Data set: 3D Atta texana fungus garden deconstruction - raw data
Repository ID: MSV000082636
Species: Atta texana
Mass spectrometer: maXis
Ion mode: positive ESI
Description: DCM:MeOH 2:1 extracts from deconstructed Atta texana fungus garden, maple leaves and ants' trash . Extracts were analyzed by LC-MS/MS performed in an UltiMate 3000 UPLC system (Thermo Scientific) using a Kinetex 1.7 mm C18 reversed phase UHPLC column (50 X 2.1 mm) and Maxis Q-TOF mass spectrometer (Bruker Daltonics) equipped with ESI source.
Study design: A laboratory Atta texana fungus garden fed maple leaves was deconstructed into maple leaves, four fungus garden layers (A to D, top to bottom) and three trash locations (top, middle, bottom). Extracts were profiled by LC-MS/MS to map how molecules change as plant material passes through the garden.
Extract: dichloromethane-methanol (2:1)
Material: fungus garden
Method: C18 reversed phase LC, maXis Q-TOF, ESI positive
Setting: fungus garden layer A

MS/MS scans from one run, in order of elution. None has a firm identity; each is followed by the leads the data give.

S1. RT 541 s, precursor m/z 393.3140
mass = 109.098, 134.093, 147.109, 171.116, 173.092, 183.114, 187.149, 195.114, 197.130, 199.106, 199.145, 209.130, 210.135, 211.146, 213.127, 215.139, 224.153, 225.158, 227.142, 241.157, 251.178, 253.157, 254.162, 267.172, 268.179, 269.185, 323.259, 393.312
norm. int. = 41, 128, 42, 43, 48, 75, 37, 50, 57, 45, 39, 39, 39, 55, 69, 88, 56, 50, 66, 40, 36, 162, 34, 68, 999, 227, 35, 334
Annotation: Best ion formula, uncertain: C28H41O+. This scan alone may not settle the call. Some main peaks are unassigned, so the spectrum may be mixed.

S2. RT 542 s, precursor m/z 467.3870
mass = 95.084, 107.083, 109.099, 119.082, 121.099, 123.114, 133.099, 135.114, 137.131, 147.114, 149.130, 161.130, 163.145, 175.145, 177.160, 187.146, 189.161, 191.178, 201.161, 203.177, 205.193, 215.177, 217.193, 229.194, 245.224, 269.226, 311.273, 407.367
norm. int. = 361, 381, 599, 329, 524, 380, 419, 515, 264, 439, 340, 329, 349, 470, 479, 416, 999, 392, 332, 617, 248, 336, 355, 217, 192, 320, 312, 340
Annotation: The ion is C32H51O2+. This scan alone may not settle the call. Some main peaks are unassigned, so the spectrum may be mixed.

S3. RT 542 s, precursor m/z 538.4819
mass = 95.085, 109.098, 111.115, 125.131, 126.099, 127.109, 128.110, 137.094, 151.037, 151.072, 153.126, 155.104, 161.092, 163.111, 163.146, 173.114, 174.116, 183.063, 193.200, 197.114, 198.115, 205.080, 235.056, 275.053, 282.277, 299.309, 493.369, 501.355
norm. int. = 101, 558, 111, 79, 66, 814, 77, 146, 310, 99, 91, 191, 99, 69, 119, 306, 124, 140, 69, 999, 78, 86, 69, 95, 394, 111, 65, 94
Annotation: Best ion formula, uncertain: C33H64NO4+. This scan alone may not settle the call. Some main peaks are unassigned, so the spectrum may be mixed.
